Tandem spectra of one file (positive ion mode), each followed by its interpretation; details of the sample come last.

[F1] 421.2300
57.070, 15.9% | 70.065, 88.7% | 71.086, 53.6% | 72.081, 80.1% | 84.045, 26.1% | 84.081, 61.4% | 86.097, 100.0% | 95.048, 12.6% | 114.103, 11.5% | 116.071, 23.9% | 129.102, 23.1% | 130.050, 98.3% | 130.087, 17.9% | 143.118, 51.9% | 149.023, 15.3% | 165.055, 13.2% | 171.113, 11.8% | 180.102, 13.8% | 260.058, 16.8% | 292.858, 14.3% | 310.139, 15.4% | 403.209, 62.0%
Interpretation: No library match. No confident formula. Fragments with one fitting formula: 130.050 C5H8NO3+, 116.071 C5H10NO2+, 86.097 C5H12N+, 84.081 C5H10N+, 84.045 C4H6NO+, 72.081 C4H10N+, 71.086 C5H11+, 70.065 C4H8N+, 57.070 C4H9+. Possible markers: 86.097 (leucine or isoleucine immonium), 84.081 (lysine or pipecolate immonium), 84.045 (glutamate or glutamine fragment). RT = 126 s

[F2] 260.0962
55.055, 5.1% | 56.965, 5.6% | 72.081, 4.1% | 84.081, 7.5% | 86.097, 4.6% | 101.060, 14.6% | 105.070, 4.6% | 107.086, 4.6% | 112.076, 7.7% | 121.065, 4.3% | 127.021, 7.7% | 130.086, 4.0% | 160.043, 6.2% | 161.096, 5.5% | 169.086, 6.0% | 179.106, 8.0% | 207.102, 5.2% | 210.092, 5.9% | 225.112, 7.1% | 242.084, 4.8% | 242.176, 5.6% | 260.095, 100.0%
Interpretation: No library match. Tentative formulas, best first: C11H18NO4S+, score 0.52. Under C11H18NO4S+: fragment formulas: 242.084 C11H16NO3S+, 179.106 C11H15O2+, 169.086 C9H13O3+, 161.096 C11H13O+, 160.043 C6H10NO2S+, 130.086 C6H12NO2+, 127.021 C6H7OS+, 121.065 C8H9O+, 112.076 C6H10NO+, 107.086 C8H11+, 105.070 C8H9+, 101.060 C5H9O2+, 86.097 C5H12N+, 84.081 C5H10N+, 72.081 C4H10N+, 55.055 C4H7+. RT = 133 s

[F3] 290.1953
60.045, 100.0% <C2H6NO+> | 70.066, 32.7% <C4H8N+> | 81.070, 63.1% <C6H9+> | 84.081, 62.1% <C5H10N+> | 90.977, 28.4% | 93.070, 32.4% <C7H9+> | 95.086, 51.2% <C7H11+> | 99.044, 54.0% <C5H7O2+> | 100.076, 27.5% <C5H10NO+> | 105.070, 27.1% <C8H9+> | 112.076, 27.2% <C6H10NO+> | 126.092, 48.8% <C7H12NO+> | 145.101, 29.1% <C11H13+> | 146.060, 26.8% <C9H8NO+> | 147.117, 32.4% <C11H15+> | 159.117, 29.3% <C12H15+> | 171.118, 29.0% <C13H15+> | 219.139, 27.3% <C14H19O2+> | 235.133, 28.3% | 237.148, 29.7% <C14H21O3+> | 272.222, 31.4% | 290.196, 53.6% <precursor>
Interpretation: Best ion formula, uncertain: C14H28NO5+. This scan alone may not settle the call. Estimated probability 0.75. RT = 134 s

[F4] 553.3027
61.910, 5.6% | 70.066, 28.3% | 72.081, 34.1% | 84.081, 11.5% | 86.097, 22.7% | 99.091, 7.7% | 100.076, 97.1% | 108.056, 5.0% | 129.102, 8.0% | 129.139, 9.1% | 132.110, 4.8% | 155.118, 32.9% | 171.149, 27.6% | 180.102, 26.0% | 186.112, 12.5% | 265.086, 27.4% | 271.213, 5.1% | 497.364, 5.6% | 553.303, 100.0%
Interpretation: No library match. No confident formula. Fragments with one fitting formula: 129.139 C7H17N2+, 99.091 C5H11N2+, 86.097 C5H12N+, 84.081 C5H10N+, 72.081 C4H10N+, 70.066 C4H8N+. Possible markers: 86.097 (leucine or isoleucine immonium), 70.066 (proline immonium). RT = 135 s

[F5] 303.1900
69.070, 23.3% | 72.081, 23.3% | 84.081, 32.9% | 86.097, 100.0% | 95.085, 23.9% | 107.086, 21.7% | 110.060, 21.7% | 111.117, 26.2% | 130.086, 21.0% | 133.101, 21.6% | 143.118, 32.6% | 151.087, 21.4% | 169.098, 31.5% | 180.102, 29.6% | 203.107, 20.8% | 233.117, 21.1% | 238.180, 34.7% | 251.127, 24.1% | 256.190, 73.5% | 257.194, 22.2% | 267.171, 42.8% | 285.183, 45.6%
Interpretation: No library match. No confident formula. Fragments with one fitting formula: 133.101 C10H13+, 111.117 C8H15+, 107.086 C8H11+, 95.085 C7H11+, 86.097 C5H12N+, 84.081 C5H10N+, 72.081 C4H10N+, 69.070 C5H9+. Possible markers: 86.097 (leucine or isoleucine immonium), 84.081 (lysine or pipecolate immonium). RT = 136 s

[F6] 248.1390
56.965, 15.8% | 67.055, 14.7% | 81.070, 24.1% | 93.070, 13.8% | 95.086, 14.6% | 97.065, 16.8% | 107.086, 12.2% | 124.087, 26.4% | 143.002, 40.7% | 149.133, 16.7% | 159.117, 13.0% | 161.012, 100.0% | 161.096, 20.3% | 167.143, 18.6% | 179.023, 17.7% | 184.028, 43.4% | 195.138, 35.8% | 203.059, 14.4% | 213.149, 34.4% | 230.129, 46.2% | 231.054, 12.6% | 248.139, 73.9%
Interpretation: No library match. No confident formula. Losses from the precursor: H2O to 230.129. Fragments with one fitting formula: 149.133 C11H17+, 107.086 C8H11+, 95.086 C7H11+, 93.070 C7H9+, 81.070 C6H9+, 67.055 C5H7+. RT = 138 s

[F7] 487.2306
70.066, 18.3% <C4H8N+> | 72.081, 6.2% <C4H10N+> | 84.081, 6.6% <C5H10N+> | 86.097, 13.0% <C5H12N+> | 120.081, 5.0% <C8H10N+> | 182.081, 5.2% <C9H12NO3+> | 203.082, 7.0% <C11H11N2O2+> | 255.110, 100.0% | 256.114, 11.4%
Interpretation: Tentatively N-acetyl-l-tryptophanol, CC(=O)NC(CO)Cc1c[nH]c2ccccc12 (C13H16N2O2, [2M+Na]+). Another ion of the same compound would help confirm this. Estimated probability 0.53. RT = 141 s

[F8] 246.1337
75.027, 37.2% | 81.070, 23.6% <C6H9+> | 95.049, 19.4% <C6H7O+> | 109.028, 25.0% <C6H5O2+> | 109.065, 26.6% <C7H9O+> | 121.101, 44.7% | 123.044, 29.2% <C7H7O2+> | 124.087, 69.6% | 127.039, 22.1% <C6H7O3+> | 130.050, 58.8% <C5H8NO3+> | 137.060, 25.9% <C8H9O2+> | 141.055, 100.0% <C7H9O3+> | 148.060, 45.7% <C5H10NO4+> | 153.055, 23.7% <C8H9O3+> | 155.071, 38.6% <C8H11O3+> | 163.112, 29.3% | 171.065, 65.7% <C8H11O4+> | 185.081, 30.8% <C9H13O4+> | 213.076, 88.0% | 227.092, 55.8% | 227.126, 23.4% | 229.156, 31.9%
Interpretation: Best ion formula, uncertain: C11H20NO5+. Estimated probability 0.63. RT = 146 s

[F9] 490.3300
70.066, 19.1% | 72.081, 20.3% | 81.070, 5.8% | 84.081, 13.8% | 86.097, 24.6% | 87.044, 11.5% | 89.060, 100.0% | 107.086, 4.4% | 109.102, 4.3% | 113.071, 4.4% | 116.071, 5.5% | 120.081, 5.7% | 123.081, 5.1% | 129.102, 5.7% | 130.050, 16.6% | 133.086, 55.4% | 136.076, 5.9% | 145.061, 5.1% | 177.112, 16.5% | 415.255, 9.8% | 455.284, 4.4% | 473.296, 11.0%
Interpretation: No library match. No confident formula. Fragments with one fitting formula: 130.050 C5H8NO3+, 123.081 C8H11O+, 120.081 C8H10N+, 116.071 C5H10NO2+, 89.060 C4H9O2+, 87.044 C4H7O2+, 86.097 C5H12N+, 84.081 C5H10N+, 81.070 C6H9+, 72.081 C4H10N+, 70.066 C4H8N+. Possible markers: 89.060 (polyethylene glycol unit), 86.097 (leucine or isoleucine immonium), 70.066 (proline immonium). RT = 147 s

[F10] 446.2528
60.045, 5.6% <C2H6NO+> | 70.066, 8.5% <C4H8N+> | 72.081, 5.9% <C4H10N+> | 84.081, 5.3% <C5H10N+> | 86.097, 13.6% <C5H12N+> | 91.058, 7.6% | 99.080, 4.5% <C6H11O+> | 102.055, 5.1% <C4H8NO2+> | 107.085, 5.3% <C8H11+> | 109.101, 5.3% <C8H13+> | 130.050, 9.1% <C5H8NO3+> | 157.076, 9.3% | 157.101, 4.4% <C12H13+> | 167.056, 4.7% <C5H11O6+> | 203.082, 8.2% | 320.150, 11.8% <C17H22NO5+> | 334.121, 4.8% | 359.029, 6.9% | 387.216, 5.5% | 405.225, 96.5% | 406.229, 22.1% | 446.254, 100.0% <precursor>
Interpretation: Best ion formula, uncertain: C23H37NNaO6+. Another ion of the same compound would help confirm this. Estimated probability 0.57. RT = 148 s

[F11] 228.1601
56.965, 24.5% | 81.070, 35.5% <C6H9+> | 93.070, 30.8% <C7H9+> | 95.086, 29.0% <C7H11+> | 97.065, 23.7% <C6H9O+> | 105.070, 40.0% <C8H9+> | 109.101, 32.8% <C8H13+> | 121.101, 41.0% | 131.086, 27.7% <C10H11+> | 133.101, 33.2% <C10H13+> | 145.101, 49.9% <C11H13+> | 147.117, 35.6% <C11H15+> | 149.097, 23.4% <C10H13O+> | 163.112, 52.3% <C11H15O+> | 173.096, 29.4% | 176.059, 42.4% | 181.122, 25.0% <C11H17O2+> | 191.107, 66.9% | 193.122, 23.9% <C12H17O2+> | 209.118, 34.2% | 210.149, 59.7% <C12H20NO2+> | 228.160, 100.0% <precursor>
Interpretation: Best ion formula, uncertain: C12H22NO3+. Estimated probability 0.80. RT = 154 s

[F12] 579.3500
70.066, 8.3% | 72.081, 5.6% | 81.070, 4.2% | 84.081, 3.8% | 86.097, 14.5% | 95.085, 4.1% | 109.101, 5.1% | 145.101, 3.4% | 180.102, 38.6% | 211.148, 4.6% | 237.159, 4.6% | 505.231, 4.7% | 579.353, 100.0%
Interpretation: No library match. No confident formula. Fragments with one fitting formula: 145.101 C11H13+, 109.101 C8H13+, 95.085 C7H11+, 86.097 C5H12N+, 84.081 C5H10N+, 81.070 C6H9+, 72.081 C4H10N+, 70.066 C4H8N+. Possible markers: 86.097 (leucine or isoleucine immonium), 70.066 (proline immonium). RT = 176 s

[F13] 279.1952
57.070, 22.5% <C4H9+> | 69.070, 22.3% <C5H9+> | 71.050, 24.2% <C4H7O+> | 81.070, 23.0% <C6H9+> | 93.070, 34.9% <C7H9+> | 95.086, 43.1% <C7H11+> | 107.086, 22.6% <C8H11+> | 109.101, 23.2% <C8H13+> | 119.085, 25.0% <C9H11+> | 121.101, 25.1% | 133.101, 31.2% <C10H13+> | 136.076, 48.4% | 147.117, 31.5% <C11H15+> | 149.023, 100.0% | 163.075, 26.7% <C10H11O2+> | 164.079, 26.0% | 165.054, 30.1% <C9H9O3+> | 182.081, 38.7% | 215.143, 28.3% <C15H19O+> | 233.154, 64.6% <C15H21O2+> | 261.149, 24.6% | 261.185, 57.2% <C17H25O2+>
Interpretation: Composition C17H27O3+; not identified further. Estimated probability 0.98. RT = 184 s

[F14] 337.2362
81.070, 56.4% <C6H9+> | 93.070, 34.7% <C7H9+> | 95.086, 48.1% <C7H11+> | 107.086, 69.6% <C8H11+> | 109.101, 59.8% <C8H13+> | 119.086, 51.5% <C9H11+> | 121.101, 100.0% | 133.101, 52.5% <C10H13+> | 135.117, 45.4% <C10H15+> | 145.101, 40.6% <C11H13+> | 147.117, 39.3% <C11H15+> | 167.107, 35.6% <C10H15O2+> | 194.118, 59.5% | 212.129, 55.6% | 227.180, 70.4% <C17H23+> | 245.190, 77.2% <C17H25O+> | 255.174, 32.4% <C18H23O+> | 263.200, 39.1% <C17H27O2+> | 273.185, 55.3% <C18H25O2+> | 301.216, 34.7% <C20H29O2+> | 319.190, 98.4% | 337.239, 50.0% <precursor>
Interpretation: Ion C20H33O4+, likely [M+H]+ of C20H32O4; structure open. Estimated probability 0.77. RT = 189 s

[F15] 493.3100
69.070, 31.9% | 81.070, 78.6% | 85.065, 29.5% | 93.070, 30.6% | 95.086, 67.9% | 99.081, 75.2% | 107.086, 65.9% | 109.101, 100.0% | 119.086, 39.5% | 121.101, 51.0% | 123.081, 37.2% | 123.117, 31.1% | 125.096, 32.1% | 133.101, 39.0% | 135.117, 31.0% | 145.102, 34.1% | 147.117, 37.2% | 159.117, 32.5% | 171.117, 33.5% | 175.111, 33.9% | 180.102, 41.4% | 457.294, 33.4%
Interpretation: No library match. Tentative formulas, best first: C27H45N2O4S+, score 0.31; C35H41O2+, score 0.14. Fragments with one fitting formula: 171.117 C13H15+, 159.117 C12H15+, 147.117 C11H15+, 145.102 C11H13+, 135.117 C10H15+, 133.101 C10H13+, 123.117 C9H15+, 119.086 C9H11+, 109.101 C8H13+, 107.086 C8H11+, 95.086 C7H11+, 93.070 C7H9+, 81.070 C6H9+, 69.070 C5H9+. RT = 189 s

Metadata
Sample origin: Rattus norvegicus
MS platform: Q Exactive
Material: feces
Study: ONR RatStudy
Keywords: Sleep Deprivation
